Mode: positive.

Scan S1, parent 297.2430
MAIN PEAKS (above 20% of base peak): 279.2334 [C18H31O2+ loss of H2O], 297.2414 [precursor] | OTHER PEAKS (below 20%): 93.0699 [C7H9+], 97.0576, 131.0897, 133.1081, 135.1200, 140.1138, 145.0977, 147.1133, 149.0963 [C10H13O+], 155.1110, 156.1099, 160.1163, 165.1285 [C11H17O+], 167.1407, 168.1413, 174.1345, 179.1322, 180.8685, 220.0315, 221.1512, 231.1087, 243.2117 [C18H27+ loss of 3 H2O], 261.2210 [C18H29O+ loss of 2 H2O], 268.8620, 279.1500, 280.0692, 280.2138, 285.1612, 287.7030, 289.9136
-> Likely formula C18H32O3 ([M+H]+, ion C18H33O3+). Observed at 5.3 min.

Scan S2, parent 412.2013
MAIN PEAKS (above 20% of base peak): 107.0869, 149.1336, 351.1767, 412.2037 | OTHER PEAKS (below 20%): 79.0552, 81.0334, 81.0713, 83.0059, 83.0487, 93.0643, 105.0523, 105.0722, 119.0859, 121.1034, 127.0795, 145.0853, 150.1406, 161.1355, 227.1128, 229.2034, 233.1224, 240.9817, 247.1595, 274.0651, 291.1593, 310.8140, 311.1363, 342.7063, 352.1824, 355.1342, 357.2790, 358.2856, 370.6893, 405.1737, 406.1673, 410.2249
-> Likely formula C19H32O8 ([M+Na]+, ion C19H32NaO8+). The selected precursor is its M+1 isotope peak. Observed at 5.3 min.

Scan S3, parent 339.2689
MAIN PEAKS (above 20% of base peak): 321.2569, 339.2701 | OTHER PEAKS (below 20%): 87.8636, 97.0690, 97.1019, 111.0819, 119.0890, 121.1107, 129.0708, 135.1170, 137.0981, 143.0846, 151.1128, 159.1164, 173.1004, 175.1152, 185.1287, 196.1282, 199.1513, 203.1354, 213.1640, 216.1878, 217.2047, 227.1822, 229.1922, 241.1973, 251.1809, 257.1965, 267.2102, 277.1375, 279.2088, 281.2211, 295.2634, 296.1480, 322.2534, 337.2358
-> Tentative composition C24H35O+. Observed at 5.3 min.

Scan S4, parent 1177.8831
MAIN PEAKS (above 20% of base peak): 357.2794 [C24H37O2+], 358.2827, 785.5917, 786.5953 [C51H81NO3P+] | OTHER PEAKS (below 20%): 339.2689, 375.2888 [C24H39O3+], 783.5759, 787.6011
-> Tentative composition C71H122N2O9P+. This scan alone may not settle the call. Observed at 5.4 min.

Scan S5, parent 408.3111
MAIN PEAKS (above 20% of base peak): 337.2515 [C24H33O+ loss of H9NO3], 355.2652 [C24H35O2+ loss of 2 H2O + NH3], 356.2680, 357.2772, 373.2743 [C24H37O3+ loss of H2O + NH3], 408.3132 [precursor] | OTHER PEAKS (below 20%): 95.0872, 133.1009 [C10H13+], 135.1176 [C10H15+], 145.1016 [C11H13+], 147.1177 [C11H15+], 149.1324 [C11H17+], 159.1187, 161.1326 [C12H17+], 171.1166 [C13H15+], 173.1344, 175.1490 [C13H19+], 185.1361, 213.1642 [C16H21+], 215.1796 [C16H23+], 227.1755, 241.1610, 247.1687 [C16H23O2+], 261.1842 [C17H25O2+], 267.2133, 285.2209, 295.2007, 319.2410 [C24H31+ loss of H11NO4], 329.2016, 338.2587, 339.2676, 355.2171, 358.2809, 374.2739, 375.2865
-> [M+NH4]+ of C24H38O4; a weak lead is 7alpha-hydroxy-3-oxo-5beta-cholan-24-oate, CC(CCC(=O)O)C1CCC2C3C(O)CC4CC(=O)CCC4(C)C3CCC12C or something close to it. Likely class: Steroids and steroid derivatives. Observed at 5.4 min.
Chance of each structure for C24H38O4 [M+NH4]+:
7alpha-hydroxy-3-oxo-5beta-cholan-24-oate, CC(CCC(=O)O)C1CCC2C3C(O)CC4CC(=O)CCC4(C)C3CCC12C, p=0.41
12alpha-hydroxy-3-oxo-5beta-cholan-24-oate, CC(CCC(=O)O)C1CCC2C3CCC4CC(=O)CCC4(C)C3CC(O)C12C, p=0.24
3beta-Hydroxy-11-oxo-5beta-cholan-24-oic Acid, CC(CCC(=O)O)C1CCC2C3CCC4CC(O)CCC4(C)C3C(=O)CC12C, p=0.06
CC(CCC(=O)O)C1CCC2C3CC(=O)C4CC(O)CCC4(C)C3CCC12C, p=0.05
none of these, p=0.24

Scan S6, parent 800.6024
MAIN PEAKS (above 20% of base peak): 337.2541 [C24H33O+], 355.2633 [C24H35O2+], 357.2782 [C24H37O2+], 373.2741 [C24H37O3+], 408.3113 [C24H42NO4+], 409.3144, 413.2667 | OTHER PEAKS (below 20%): 338.2581, 356.2671, 358.2840, 374.2765, 375.2837, 410.3257 [C24H44NO4+], 414.2692
-> Tentative composition C48H82NO8+. Observed at 5.4 min.

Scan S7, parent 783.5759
MAIN PEAKS (above 20% of base peak): 337.2534 [C24H33O+], 355.2634 [C24H35O2+], 357.2792 [C24H37O2+], 358.2826, 373.2750 [C24H37O3+] | OTHER PEAKS (below 20%): 215.1797 [C16H23+], 247.1714 [C16H23O2+], 338.2562, 339.2689 [C24H35O+], 356.2670, 374.2782, 375.2889 [C24H39O3+], 376.2915, 765.5627, 781.5621, 783.5770 [precursor]
-> [M+H]+ of C48H78O8; a weak lead is CC(CCC(=O)O)C1CCC2C3C(O)CC4CC(OC(=O)CCC(C)C5CCC6C7C(O)CC8CC(O)CCC8(C)C7CC(O)C56C)CCC4(C)C3CCC12C or something close to it. Observed at 5.4 min.
Chance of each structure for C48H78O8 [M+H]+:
CC(CCC(=O)O)C1CCC2C3C(O)CC4CC(OC(=O)CCC(C)C5CCC6C7C(O)CC8CC(O)CCC8(C)C7CC(O)C56C)CCC4(C)C3CCC12C, p=0.38
CC(CCC(=O)OC1CCC2(C)C(C1)CC(O)C1C2CC(O)C2(C)C(C(C)CCC(=O)O)CCC12)C1CCC2C3CCC4CC(O)CCC4(C)C3CC(O)C12C, p=0.10
CC(CCC(=O)OC1CCC2(C)C(C1)CC(O)C1C2CC(O)C2(C)C(C(C)CCC(=O)O)CCC12)C1CCC2C3C(O)CC4CC(O)CCC4(C)C3CCC12C, p=0.07
none of these, p=0.45

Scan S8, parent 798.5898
MAIN PEAKS (above 20% of base peak): 355.2645 [C24H35O2+], 373.2735 [C24H37O3+], 408.3117 [C24H42NO4+], 409.3142, 413.2667 | OTHER PEAKS (below 20%): 337.2550 [C24H33O+], 338.2554, 356.2677, 357.2793 [C24H37O2+], 374.2768, 410.3208
-> Likely formula C24H38O4 ([2M+NH4]+, ion C48H80NO8+). Another ion of the same compound would help confirm this. Observed at 5.4 min.

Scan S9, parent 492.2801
MAIN PEAKS (above 20% of base peak): 119.0862 [C9H11+], 175.1489 [C13H19+], 415.2338 [C21H35O8+ loss of C2H7NO2] | OTHER PEAKS (below 20%): 91.0554 [C7H7+], 95.0842, 105.0693 [C8H9+], 133.1005 [C10H13+], 147.1163 [C11H15+], 176.1516, 215.1830, 355.2135 [C19H31O6+], 413.2642, 416.2380
-> Likely formula C23H38O10 ([M+NH4]+, ion C23H42NO10+). Observed at 5.4 min.
Chance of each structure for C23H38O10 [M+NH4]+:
(4,6,7,9-tetraacetyloxy-5-propyldecan-2-yl) acetate, CCCC(C(CC(C)OC(C)=O)OC(C)=O)C(OC(C)=O)C(CC(C)OC(C)=O)OC(C)=O, p=0.09
CCCC(CC(CC(CC(CC(C)OC(C)=O)OC(C)=O)OC(C)=O)OC(C)=O)OC(C)=O (in silico), p=0.05
none of these, p=0.86

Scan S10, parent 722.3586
MAIN PEAKS (above 20% of base peak): 225.1639 [C17H21+], 355.2658 [C24H35O2+], 357.2794 [C24H37O2+], 358.2834, 408.3108 [C24H42NO4+], 410.3262 [C24H44NO4+], 413.2678 | OTHER PEAKS (below 20%): 117.0696 [C9H9+], 121.1020 [C9H13+], 129.0711 [C10H9+], 131.0863 [C10H11+], 171.1152, 226.1687, 247.1693 [C16H23O2+], 283.2161, 285.1813, 286.1939, 337.2546 [C24H33O+], 339.2746, 345.2059 [C21H29O4+], 356.2659, 373.2802, 374.2765, 375.2867, 405.1718, 405.2286 [C23H33O6+], 409.3139, 411.3294 [C28H43O2+], 414.2674, 415.2828 [C26H39O4+], 607.2832, 643.3345 [C32H51O13+ loss of CH5NO3], 645.3149 [C31H49O14+ loss of C2H7NO2], 646.3030, 699.3224, 720.3860
-> Tentative composition C33H56NO16+. Another ion of the same compound would help confirm this. Observed at 5.4 min.

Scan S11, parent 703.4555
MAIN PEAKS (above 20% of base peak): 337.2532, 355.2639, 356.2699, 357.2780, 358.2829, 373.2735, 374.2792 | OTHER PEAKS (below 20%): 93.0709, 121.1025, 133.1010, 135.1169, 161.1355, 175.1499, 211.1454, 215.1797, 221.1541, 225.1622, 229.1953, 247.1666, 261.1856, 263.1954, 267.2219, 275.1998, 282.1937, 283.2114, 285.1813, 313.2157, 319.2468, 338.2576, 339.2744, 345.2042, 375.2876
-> Fragments with one fitting formula: 135.1169 C10H15+, 93.0709 C7H9+. Formula: undetermined. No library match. Observed at 5.4 min.

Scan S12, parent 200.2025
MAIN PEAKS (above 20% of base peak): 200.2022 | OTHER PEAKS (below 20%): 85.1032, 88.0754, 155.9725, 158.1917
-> Ion formula C12H26NO+; adduct and structure open. This scan alone may not settle the call. Observed at 5.4 min.

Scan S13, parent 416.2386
MAIN PEAKS (above 20% of base peak): 175.1494 [C13H19+] | OTHER PEAKS (below 20%): 119.0873, 133.1009 [C10H13+], 135.1189, 176.1501, 355.2625 [C22H33N3O+•], 356.2733, 357.2803, 373.2678, 397.3102, 414.2271, 414.2698
-> Tentative composition C23H34N3O2S+. Observed at 5.4 min.
Chance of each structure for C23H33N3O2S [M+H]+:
Cc1cc(C(C)(C)C)cc(C)c1CN1CCN(c2ccc(S(N)(=O)=O)cc2)CC1, p=0.31
none of these, p=0.69

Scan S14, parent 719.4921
MAIN PEAKS (above 20% of base peak): 225.1658 [C17H21+], 337.2502, 355.2634, 357.2806 [C24H37O2+], 358.2834, 373.2768 [C24H37O3+], 645.3164 | OTHER PEAKS (below 20%): 89.0588, 121.1033, 143.0890, 181.1120, 183.1184 [C14H15+], 189.1583, 193.1244, 197.1375, 207.1392 [C13H19O2+], 210.1401, 229.1611, 247.1671, 265.1996, 267.2119 [C20H27+], 283.2043, 285.1869 [C19H25O2+], 338.2641, 339.2648, 343.2351, 356.2700, 374.2804, 375.2815, 405.2406, 408.3156, 410.3258, 423.1722, 583.3119, 643.3314, 646.3011
-> Tentative composition C36H72NaO12+. Another ion of the same compound would help confirm this. Observed at 5.4 min.

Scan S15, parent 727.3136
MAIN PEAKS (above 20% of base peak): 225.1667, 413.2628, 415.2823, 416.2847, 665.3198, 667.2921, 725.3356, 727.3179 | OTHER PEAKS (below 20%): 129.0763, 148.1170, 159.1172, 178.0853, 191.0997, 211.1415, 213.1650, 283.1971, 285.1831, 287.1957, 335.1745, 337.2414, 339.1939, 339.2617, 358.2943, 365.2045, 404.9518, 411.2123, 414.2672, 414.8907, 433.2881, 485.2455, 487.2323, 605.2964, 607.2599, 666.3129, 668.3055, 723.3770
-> Tentative composition C33H52NaO16+. This scan alone may not settle the call. Observed at 5.5 min.

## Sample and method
Organism or sample type: Homo sapiens
Mass spectrometer: maXis impact HD
Study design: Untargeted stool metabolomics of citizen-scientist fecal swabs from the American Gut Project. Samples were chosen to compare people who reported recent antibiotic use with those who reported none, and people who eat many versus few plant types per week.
Extract: 90% ethanol-water
Material: stool (fecal swab)
Method: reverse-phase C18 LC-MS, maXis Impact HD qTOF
Study: American Gut Phase 1 - Metabolomics
MassIVE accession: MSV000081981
